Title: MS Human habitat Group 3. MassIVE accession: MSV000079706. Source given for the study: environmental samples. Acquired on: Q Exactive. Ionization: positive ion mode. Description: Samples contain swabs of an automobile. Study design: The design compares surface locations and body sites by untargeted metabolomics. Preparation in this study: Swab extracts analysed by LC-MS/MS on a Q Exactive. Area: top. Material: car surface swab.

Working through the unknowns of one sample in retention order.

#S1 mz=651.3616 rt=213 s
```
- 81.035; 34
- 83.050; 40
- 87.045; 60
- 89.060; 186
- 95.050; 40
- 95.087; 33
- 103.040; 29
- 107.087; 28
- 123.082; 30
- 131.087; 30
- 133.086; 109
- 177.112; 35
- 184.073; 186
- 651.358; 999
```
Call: Low-mass fragments fit 95.050 C6H7O+, 89.060 C4H9O2+, 87.045 C4H7O2+. Possible markers: 89.060 (polyethylene glycol unit).

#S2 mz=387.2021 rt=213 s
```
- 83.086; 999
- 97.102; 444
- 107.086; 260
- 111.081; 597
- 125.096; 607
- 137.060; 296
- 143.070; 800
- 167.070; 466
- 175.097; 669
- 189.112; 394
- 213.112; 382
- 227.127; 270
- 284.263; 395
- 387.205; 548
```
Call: Low-mass fragments fit 143.070 C7H11O3+, 125.096 C8H13O+, 111.081 C7H11O+, 107.086 C8H11+, 97.102 C7H13+, 83.086 C6H11+. Candidate ion formulas, none certain: C20H27N4O4+ (87% of fragment height); C19H31O8+ (83% of fragment height).

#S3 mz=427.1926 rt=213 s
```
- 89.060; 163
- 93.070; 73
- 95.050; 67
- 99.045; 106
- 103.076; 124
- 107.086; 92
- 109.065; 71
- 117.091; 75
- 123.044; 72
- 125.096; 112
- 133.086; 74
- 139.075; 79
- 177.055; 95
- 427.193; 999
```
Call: Ion formula probably C19H32NaO9+.
Peaks: 89.060 C4H9O2+; 93.070 C7H9+; 95.050 C6H7O+; 99.045 C5H7O2+; 103.076 C5H11O2+; 107.086 C8H11+; 109.065 C7H9O+; 117.091 C6H13O2+; 123.044 C7H7O2+; 125.096 C8H13O+; 139.075 C8H11O2+; 177.055 C10H9O3+; 427.193 C19H32NaO9+ precursor

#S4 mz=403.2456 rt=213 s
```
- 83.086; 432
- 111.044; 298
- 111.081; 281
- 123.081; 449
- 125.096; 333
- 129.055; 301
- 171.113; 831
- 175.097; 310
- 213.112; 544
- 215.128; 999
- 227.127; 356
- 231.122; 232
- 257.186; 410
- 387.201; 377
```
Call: Low-mass fragments fit 171.113 C8H15N2O2+, 129.055 C6H9O3+, 125.096 C8H13O+, 111.081 C7H11O+, 111.044 C6H7O2+, 83.086 C6H11+.

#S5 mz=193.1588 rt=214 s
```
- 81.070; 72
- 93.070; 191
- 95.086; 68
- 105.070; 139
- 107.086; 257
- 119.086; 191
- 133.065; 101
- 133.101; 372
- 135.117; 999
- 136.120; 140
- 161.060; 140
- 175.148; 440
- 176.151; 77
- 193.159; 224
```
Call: Ion C13H21O+, likely [M+H]+ of C13H20O; structure open. (p = 0.80).
Structure candidates for C13H20O [M+H]+, most likely first: Ionone, CC(=O)C=CC1C(C)=CCCC1(C)C: 10%; 1-(3-methyl-6-prop-1-en-2-ylcyclohex-2-en-1-yl)propan-2-one, C=C(C)C1CCC(C)=CC1CC(C)=O: 5%; pseudoionone, CC(=O)C=CC=C(C)CCC=C(C)C: 4%; other: 81%
Peaks: 81.070 C6H9+; 93.070 C7H9+; 95.086 C7H11+ (C6H10O lost); 105.070 C8H9+ (C5H12O lost); 107.086 C8H11+ (C5H10O lost); 119.086 C9H11+ (C4H10O lost); 135.117 C10H15+ (C3H6O lost); 175.148 C13H19+ (H2O lost); 193.159 C13H21O+ precursor

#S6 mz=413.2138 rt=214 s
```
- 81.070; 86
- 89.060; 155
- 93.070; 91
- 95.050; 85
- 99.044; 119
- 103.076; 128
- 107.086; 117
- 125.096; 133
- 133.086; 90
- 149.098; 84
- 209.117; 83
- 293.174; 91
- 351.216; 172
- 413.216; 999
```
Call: Ion C19H34NaO8+, likely [M+Na]+ of C19H34O8; structure open. Another ion of the same compound would help confirm this. (p = 0.75).
Peaks: 81.070 C6H9+; 89.060 C4H9O2+; 93.070 C7H9+; 95.050 C6H7O+; 99.044 C5H7O2+; 103.076 C5H11O2+; 107.086 C8H11+; 125.096 C8H13O+; 209.117 C12H17O3+; 413.216 C19H34NaO8+ precursor

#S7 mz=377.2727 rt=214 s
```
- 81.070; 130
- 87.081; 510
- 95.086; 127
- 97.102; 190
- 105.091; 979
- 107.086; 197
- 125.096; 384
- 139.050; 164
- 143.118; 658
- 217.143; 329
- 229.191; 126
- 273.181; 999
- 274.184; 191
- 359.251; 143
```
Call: Low-mass fragments fit 139.050 C6H7N2O2+, 125.096 C8H13O+, 107.086 C8H11+, 105.091 C5H13O2+, 97.102 C7H13+, 95.086 C7H11+, 87.081 C5H11O+, 81.070 C6H9+.

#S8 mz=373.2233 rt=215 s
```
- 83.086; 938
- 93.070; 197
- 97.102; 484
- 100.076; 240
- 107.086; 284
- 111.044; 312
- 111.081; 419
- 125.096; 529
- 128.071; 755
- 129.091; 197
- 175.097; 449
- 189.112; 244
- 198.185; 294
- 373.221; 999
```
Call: Ion formula probably C19H33O7+. Another ion of the same compound would help confirm this. (p = 0.59).
Peaks: 83.086 C6H11+; 93.070 C7H9+; 97.102 C7H13+; 107.086 C8H11+; 111.044 C6H7O2+; 111.081 C7H11O+; 125.096 C8H13O+; 129.091 C7H13O2+; 175.097 C8H15O4+; 189.112 C9H17O4+; 373.221 C19H33O7+ precursor

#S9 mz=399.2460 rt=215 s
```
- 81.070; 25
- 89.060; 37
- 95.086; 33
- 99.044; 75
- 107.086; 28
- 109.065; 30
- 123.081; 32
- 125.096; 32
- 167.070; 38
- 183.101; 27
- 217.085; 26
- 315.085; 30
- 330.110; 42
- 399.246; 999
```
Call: Low-mass fragments fit 125.096 C8H13O+, 109.065 C7H9O+, 107.086 C8H11+, 99.044 C5H7O2+, 95.086 C7H11+, 89.060 C4H9O2+, 81.070 C6H9+. Possible markers: 89.060 (polyethylene glycol unit).

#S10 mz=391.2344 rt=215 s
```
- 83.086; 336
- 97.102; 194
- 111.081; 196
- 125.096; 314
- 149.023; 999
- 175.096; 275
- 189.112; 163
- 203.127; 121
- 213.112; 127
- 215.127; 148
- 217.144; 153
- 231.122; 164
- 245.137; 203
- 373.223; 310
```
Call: Ion formula probably C19H35O8+.
Peaks: 83.086 C6H11+; 97.102 C7H13+; 111.081 C7H11O+; 125.096 C8H13O+; 149.023 C8H5O3+; 175.096 C8H15O4+; 189.112 C9H17O4+; 203.127 C10H19O4+; 213.112 C11H17O4+; 215.127 C11H19O4+; 217.144 C11H21O4+; 231.122 C11H19O5+; 373.223 C19H33O7+ (H2O lost)

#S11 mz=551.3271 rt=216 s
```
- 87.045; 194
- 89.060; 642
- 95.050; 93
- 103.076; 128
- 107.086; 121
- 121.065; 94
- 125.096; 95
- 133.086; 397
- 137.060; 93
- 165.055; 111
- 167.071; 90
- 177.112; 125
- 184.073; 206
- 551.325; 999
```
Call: Low-mass fragments fit 167.071 C9H11O3+, 125.096 C8H13O+, 121.065 C8H9O+, 107.086 C8H11+, 103.076 C5H11O2+, 95.050 C6H7O+, 89.060 C4H9O2+, 87.045 C4H7O2+. Possible markers: 89.060 (polyethylene glycol unit).

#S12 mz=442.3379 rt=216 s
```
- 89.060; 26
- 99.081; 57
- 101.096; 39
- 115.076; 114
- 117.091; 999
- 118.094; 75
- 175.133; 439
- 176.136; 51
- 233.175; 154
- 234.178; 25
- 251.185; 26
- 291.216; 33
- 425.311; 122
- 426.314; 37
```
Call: [M+NH4]+ of C21H44O8, probably PPG (7), CC(O)COC(C)COC(C)COC(C)COC(C)COC(C)COC(C)CO. (p = 0.75).
Structure candidates for C21H44O8 [M+NH4]+, most likely first: PPG (7), CC(O)COC(C)COC(C)COC(C)COC(C)COC(C)COC(C)CO: 75%; CC(O)COCC(C)OCC(C)OCC(C)OCC(C)OCC(C)OCC(C)O: 4%; other: 21%
Peaks: 99.081 C6H11O+; 115.076 C6H11O2+; 117.091 C6H13O2+; 175.133 C9H19O3+; 233.175 C12H25O4+; 425.311 C21H45O8+ (NH3 lost)

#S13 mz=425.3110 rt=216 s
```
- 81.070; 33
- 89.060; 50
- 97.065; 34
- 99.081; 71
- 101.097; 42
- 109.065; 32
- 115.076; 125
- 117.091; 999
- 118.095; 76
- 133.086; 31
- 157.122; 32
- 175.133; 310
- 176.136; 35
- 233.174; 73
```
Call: [M+H]+ of C21H44O8; probably PPG (7), CC(O)COC(C)COC(C)COC(C)COC(C)COC(C)COC(C)CO or a near isomer. Likely class: Organooxygen compounds. (p = 0.78).
Structure candidates for C21H44O8 [M+H]+, most likely first: PPG (7), CC(O)COC(C)COC(C)COC(C)COC(C)COC(C)COC(C)CO: 34%; OCCCOCCCOCCCOCCCOCCCOCCCOCCCO: 5%; CC(O)COCC(C)OCC(C)OCC(C)OCC(C)OCC(C)OCC(C)O: 4%; other: 57%
Peaks: 89.060 C4H9O2+; 99.081 C6H11O+; 101.097 C6H13O+; 115.076 C6H11O2+; 117.091 C6H13O2+; 175.133 C9H19O3+; 233.174 C12H25O4+

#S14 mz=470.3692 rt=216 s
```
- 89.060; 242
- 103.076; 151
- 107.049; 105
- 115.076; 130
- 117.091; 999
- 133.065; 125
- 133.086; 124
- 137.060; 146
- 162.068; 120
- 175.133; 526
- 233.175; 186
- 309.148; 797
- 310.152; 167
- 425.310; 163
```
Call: Ion C23H52NO8+, likely [M+NH4]+ of C23H48O8; structure open. A better scan would help confirm this. (p = 0.70).
Structure candidates for C23H48O8 [M+NH4]+, most likely first: CCOCC(C)OCC(C)OCC(C)OCC(C)OCC(C)OCC(C)OCC(C)O: 24%; CCOC(C)COC(C)COC(C)COC(C)COC(C)COC(C)COC(C)CO: 6%; other: 70%
Peaks: 89.060 C4H9O2+; 103.076 C5H11O2+; 107.049 C7H7O+; 115.076 C6H11O2+; 117.091 C6H13O2+; 133.065 C9H9O+; 137.060 C8H9O2+; 162.068 C10H10O2+•; 175.133 C9H19O3+; 233.175 C12H25O4+; 425.310 C21H45O8+ (C2H7N lost)

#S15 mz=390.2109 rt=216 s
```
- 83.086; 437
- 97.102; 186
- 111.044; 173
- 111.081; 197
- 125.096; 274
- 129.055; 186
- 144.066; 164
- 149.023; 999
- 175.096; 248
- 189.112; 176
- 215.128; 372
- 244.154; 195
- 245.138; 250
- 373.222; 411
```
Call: Ion formula probably C18H32NO8+. (p = 0.87).
Peaks: 83.086 C6H11+; 97.102 C7H13+; 111.044 C6H7O2+; 111.081 C7H11O+; 125.096 C8H13O+; 129.055 C6H9O3+; 149.023 C8H5O3+; 175.096 C8H15O4+; 189.112 C9H17O4+; 215.128 C11H19O4+; 244.154 C12H22NO4+

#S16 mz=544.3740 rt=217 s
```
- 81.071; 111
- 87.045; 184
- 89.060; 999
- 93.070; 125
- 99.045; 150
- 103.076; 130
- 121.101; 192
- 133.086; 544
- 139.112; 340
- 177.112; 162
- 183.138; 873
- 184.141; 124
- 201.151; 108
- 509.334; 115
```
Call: Low-mass fragments fit 139.112 C9H15O+, 121.101 C9H13+, 103.076 C5H11O2+, 99.045 C5H7O2+, 93.070 C7H9+, 89.060 C4H9O2+, 87.045 C4H7O2+, 81.071 C6H9+. Possible markers: 89.060 (polyethylene glycol unit). Candidate ion formulas, none certain: C27H56NNaO6P+ (92% of fragment height).

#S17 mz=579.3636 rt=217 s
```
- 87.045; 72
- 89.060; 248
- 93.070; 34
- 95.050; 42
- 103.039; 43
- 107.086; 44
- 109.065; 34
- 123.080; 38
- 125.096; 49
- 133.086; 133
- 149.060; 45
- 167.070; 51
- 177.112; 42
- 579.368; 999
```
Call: Low-mass fragments fit 125.096 C8H13O+, 109.065 C7H9O+, 107.086 C8H11+, 103.039 C4H7O3+, 95.050 C6H7O+, 93.070 C7H9+, 89.060 C4H9O2+, 87.045 C4H7O2+. Possible markers: 89.060 (polyethylene glycol unit).

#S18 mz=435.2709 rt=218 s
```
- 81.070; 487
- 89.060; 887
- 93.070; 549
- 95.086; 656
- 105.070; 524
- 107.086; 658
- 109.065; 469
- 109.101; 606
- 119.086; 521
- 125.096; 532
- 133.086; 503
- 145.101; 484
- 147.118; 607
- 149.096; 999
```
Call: Low-mass fragments fit 149.096 C10H13O+, 145.101 C11H13+, 125.096 C8H13O+, 119.086 C9H11+, 109.101 C8H13+, 109.065 C7H9O+, 107.086 C8H11+, 105.070 C8H9+, 95.086 C7H11+, 93.070 C7H9+, 89.060 C4H9O2+, 81.070 C6H9+. Possible markers: 89.060 (polyethylene glycol unit). Candidate ion formulas, none certain: C20H39N2O8+ (95% of fragment height); C23H40NaO6+ (95% of fragment height).

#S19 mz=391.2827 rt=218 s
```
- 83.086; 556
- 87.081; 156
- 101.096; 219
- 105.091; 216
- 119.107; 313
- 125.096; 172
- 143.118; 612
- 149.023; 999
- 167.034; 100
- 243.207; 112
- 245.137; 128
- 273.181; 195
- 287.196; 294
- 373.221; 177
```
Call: Ion C24H39O4+, likely [M+H]+ of C24H38O4; structure open. A better scan would help confirm this. (p = 0.77).
Structure candidates for C24H38O4 [M+H]+, most likely first: Dioctyl Phthalate, CCCCCCCCOC(=O)c1ccccc1C(=O)OCCCCCCCC: 6%; bis[(2E)-3,7-dimethylocta-2,6-dienyl] butanedioate, CC(C)=CCCC(C)=CCOC(=O)CCC(=O)OCC=C(C)CCC=C(C)C: 4%; other: 90%
Peaks: 83.086 C6H11+; 87.081 C5H11O+; 101.096 C6H13O+; 105.091 C5H13O2+; 119.107 C6H15O2+; 125.096 C8H13O+; 149.023 C8H5O3+; 167.034 C8H7O4+

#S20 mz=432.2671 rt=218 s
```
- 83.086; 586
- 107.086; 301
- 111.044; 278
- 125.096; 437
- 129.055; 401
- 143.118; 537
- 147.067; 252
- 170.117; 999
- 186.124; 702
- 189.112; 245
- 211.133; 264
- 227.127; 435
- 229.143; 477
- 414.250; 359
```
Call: Low-mass fragments fit 170.117 C9H16NO2+, 147.067 C7H7N4+, 143.118 C7H15N2O+, 129.055 C6H9O3+, 125.096 C8H13O+, 111.044 C6H7O2+, 107.086 C8H11+, 83.086 C6H11+.

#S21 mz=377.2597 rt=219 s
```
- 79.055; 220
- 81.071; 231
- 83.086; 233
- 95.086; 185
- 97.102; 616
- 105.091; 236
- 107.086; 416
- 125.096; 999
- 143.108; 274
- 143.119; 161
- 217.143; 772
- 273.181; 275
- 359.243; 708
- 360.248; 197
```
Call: Low-mass fragments fit 125.096 C8H13O+, 107.086 C8H11+, 105.091 C5H13O2+, 97.102 C7H13+, 95.086 C7H11+, 83.086 C6H11+, 81.071 C6H9+, 79.055 C6H7+.

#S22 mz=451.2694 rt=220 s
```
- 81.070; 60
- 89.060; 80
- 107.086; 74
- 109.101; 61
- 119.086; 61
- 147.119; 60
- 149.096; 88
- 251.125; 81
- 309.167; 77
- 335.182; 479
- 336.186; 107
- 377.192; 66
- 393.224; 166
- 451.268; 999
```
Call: Low-mass fragments fit 149.096 C10H13O+, 119.086 C9H11+, 109.101 C8H13+, 107.086 C8H11+, 89.060 C4H9O2+, 81.070 C6H9+. Possible markers: 89.060 (polyethylene glycol unit).

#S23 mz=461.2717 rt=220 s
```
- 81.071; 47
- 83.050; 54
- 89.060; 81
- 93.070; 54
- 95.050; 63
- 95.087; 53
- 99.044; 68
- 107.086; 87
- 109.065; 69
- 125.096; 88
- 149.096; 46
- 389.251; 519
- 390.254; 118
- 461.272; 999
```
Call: Ion formula probably C21H42NaO9+. This spectrum alone may not be enough to confirm it. (p = 0.67).
Structure candidates for C21H42O9 [M+Na]+, most likely first: CCCCCCOCCOCCOCCOCCOCCOCCOCCC(=O)O: 29%; CC(O)COC(C)COC(C)COC(C)COC(C)COC(C)COCCC(=O)O: 4%; other: 67%
Peaks: 81.071 C6H9+; 83.050 C5H7O+; 89.060 C4H9O2+; 93.070 C7H9+; 95.050 C6H7O+; 99.044 C5H7O2+; 107.086 C8H11+; 109.065 C7H9O+; 125.096 C8H13O+; 149.096 C10H13O+; 389.251 C18H38NaO7+ (C3H4O2 lost); 461.272 C21H42NaO9+ precursor

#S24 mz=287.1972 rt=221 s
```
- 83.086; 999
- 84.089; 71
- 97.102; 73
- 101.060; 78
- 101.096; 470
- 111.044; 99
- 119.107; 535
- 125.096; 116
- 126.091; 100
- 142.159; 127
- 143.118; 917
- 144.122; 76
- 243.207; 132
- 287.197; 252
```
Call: Ion C14H27N2O4+, likely [M+H]+ of C14H26N2O4; structure open. (p = 0.71).
Peaks: 83.086 C6H11+; 97.102 C7H13+; 101.060 C5H9O2+; 101.096 C6H13O+; 111.044 C6H7O2+; 119.107 C6H15O2+; 125.096 C8H13O+; 126.091 C7H12NO+; 142.159 C9H20N+; 143.118 C7H15N2O+; 243.207 C13H27N2O2+ (CO2 lost); 287.197 C14H27N2O4+ precursor

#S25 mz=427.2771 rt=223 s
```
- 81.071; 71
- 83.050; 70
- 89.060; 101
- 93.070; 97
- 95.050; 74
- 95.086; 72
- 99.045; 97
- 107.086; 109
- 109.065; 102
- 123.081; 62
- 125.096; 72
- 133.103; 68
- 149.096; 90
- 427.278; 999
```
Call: Low-mass fragments fit 149.096 C10H13O+, 125.096 C8H13O+, 109.065 C7H9O+, 107.086 C8H11+, 99.045 C5H7O2+, 95.086 C7H11+, 95.050 C6H7O+, 93.070 C7H9+, 89.060 C4H9O2+, 83.050 C5H7O+, 81.071 C6H9+. Possible markers: 89.060 (polyethylene glycol unit).

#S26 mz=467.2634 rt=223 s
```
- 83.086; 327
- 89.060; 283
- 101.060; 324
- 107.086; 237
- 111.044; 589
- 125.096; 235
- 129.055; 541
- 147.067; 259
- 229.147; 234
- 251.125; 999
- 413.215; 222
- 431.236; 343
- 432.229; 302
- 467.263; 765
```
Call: Ion formula probably C25H39O8+. (p = 0.58).
Peaks: 83.086 C6H11+; 89.060 C4H9O2+; 101.060 C5H9O2+; 107.086 C8H11+; 111.044 C6H7O2+; 125.096 C8H13O+; 129.055 C6H9O3+; 467.263 C25H39O8+ precursor

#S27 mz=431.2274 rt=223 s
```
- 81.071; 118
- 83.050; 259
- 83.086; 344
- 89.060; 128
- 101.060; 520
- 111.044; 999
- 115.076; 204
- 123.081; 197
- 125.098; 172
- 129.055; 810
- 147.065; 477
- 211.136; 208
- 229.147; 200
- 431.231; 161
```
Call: Ion formula probably C21H35O9+. A better scan would help confirm this. (p = 0.89).
Peaks: 81.071 C6H9+; 83.050 C5H7O+; 83.086 C6H11+; 89.060 C4H9O2+; 101.060 C5H9O2+; 111.044 C6H7O2+; 115.076 C6H11O2+; 129.055 C6H9O3+; 147.065 C6H11O4+; 431.231 C21H35O9+ precursor

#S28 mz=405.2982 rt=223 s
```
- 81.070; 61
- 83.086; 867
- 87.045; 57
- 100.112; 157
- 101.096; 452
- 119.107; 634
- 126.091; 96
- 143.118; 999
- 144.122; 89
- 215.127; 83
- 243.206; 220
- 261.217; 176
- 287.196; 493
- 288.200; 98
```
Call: Low-mass fragments fit 143.118 C7H15N2O+, 126.091 C7H12NO+, 119.107 C6H15O2+, 101.096 C6H13O+, 100.112 C6H14N+, 87.045 C4H7O2+, 83.086 C6H11+, 81.070 C6H9+.

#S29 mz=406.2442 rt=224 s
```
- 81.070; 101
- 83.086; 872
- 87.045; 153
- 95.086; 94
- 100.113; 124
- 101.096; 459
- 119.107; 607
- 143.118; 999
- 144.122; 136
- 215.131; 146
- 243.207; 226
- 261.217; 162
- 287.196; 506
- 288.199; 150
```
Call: Ion C19H36NO8+, likely [M+NH4]+ of C19H32O8; structure open. A better scan would help confirm this. (p = 0.82).
Peaks: 81.070 C6H9+; 83.086 C6H11+; 87.045 C4H7O2+; 95.086 C7H11+; 101.096 C6H13O+; 119.107 C6H15O2+; 215.131 C14H17NO+•
